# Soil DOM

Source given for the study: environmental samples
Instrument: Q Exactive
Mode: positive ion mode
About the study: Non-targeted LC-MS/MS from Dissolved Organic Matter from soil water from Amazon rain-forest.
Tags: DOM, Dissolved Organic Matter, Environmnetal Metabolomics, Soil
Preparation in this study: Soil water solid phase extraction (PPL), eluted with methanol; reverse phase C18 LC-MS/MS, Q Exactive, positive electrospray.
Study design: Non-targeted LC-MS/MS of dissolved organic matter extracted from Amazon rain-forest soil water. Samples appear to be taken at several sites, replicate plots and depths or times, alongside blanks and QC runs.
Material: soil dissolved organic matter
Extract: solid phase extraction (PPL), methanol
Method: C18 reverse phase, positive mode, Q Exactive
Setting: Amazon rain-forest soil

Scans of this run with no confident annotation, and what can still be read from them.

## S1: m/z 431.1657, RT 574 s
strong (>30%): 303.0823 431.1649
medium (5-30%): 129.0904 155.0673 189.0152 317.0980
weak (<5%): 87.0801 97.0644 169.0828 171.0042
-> Fragments with one fitting formula: 129.0904 C7H13O2+, 97.0644 C6H9O+, 87.0801 C5H11O+.

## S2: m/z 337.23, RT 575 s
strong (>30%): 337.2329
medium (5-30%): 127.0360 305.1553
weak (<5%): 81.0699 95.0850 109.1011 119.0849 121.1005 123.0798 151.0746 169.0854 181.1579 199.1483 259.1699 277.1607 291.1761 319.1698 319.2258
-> Fragments with one fitting formula: 123.0798 C8H11O+, 121.1005 C9H13+, 119.0849 C9H11+, 109.1011 C8H13+, 95.0850 C7H11+, 81.0699 C6H9+.

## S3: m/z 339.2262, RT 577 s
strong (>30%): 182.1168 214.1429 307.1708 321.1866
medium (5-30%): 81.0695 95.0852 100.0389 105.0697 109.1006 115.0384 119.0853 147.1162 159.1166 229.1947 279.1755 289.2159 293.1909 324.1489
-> Fragments with one fitting formula: 159.1166 C12H15+, 147.1162 C11H15+, 119.0853 C9H11+, 115.0384 C5H7O3+, 109.1006 C8H13+, 105.0697 C8H9+, 100.0389 C4H6NO2+, 95.0852 C7H11+, 81.0695 C6H9+.

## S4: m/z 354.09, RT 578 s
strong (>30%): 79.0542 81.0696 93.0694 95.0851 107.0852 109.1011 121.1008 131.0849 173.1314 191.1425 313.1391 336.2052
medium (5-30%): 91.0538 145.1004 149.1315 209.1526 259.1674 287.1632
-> Fragments with one fitting formula: 149.1315 C11H17+, 145.1004 C11H13+, 131.0849 C10H11+, 121.1008 C9H13+, 109.1011 C8H13+, 107.0852 C8H11+, 95.0851 C7H11+, 93.0694 C7H9+, 91.0538 C7H7+, 81.0696 C6H9+, 79.0542 C6H7+. Often a marker: 91.0538 (benzyl or tropylium); isomers are possible.

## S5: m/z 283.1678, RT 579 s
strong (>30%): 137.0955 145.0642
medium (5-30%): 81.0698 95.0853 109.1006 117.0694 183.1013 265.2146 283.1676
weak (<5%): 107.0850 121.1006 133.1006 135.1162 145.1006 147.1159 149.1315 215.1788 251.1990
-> Fragments with one fitting formula: 137.0955 C9H13O+, 117.0694 C9H9+, 109.1006 C8H13+, 95.0853 C7H11+, 81.0698 C6H9+.

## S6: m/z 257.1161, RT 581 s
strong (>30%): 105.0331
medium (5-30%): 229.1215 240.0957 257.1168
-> Not annotated.

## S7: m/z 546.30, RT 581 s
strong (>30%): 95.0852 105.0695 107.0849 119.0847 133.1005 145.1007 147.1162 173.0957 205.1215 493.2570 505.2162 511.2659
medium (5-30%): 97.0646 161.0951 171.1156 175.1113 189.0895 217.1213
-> Fragments with one fitting formula: 171.1156 C13H15+, 147.1162 C11H15+, 145.1007 C11H13+, 133.1005 C10H13+, 119.0847 C9H11+, 107.0849 C8H11+, 105.0695 C8H9+, 97.0646 C6H9O+, 95.0852 C7H11+.

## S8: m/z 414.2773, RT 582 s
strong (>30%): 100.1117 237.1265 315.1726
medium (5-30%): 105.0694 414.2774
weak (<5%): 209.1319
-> Fragments with one fitting formula: 105.0694 C8H9+, 100.1117 C6H14N+.
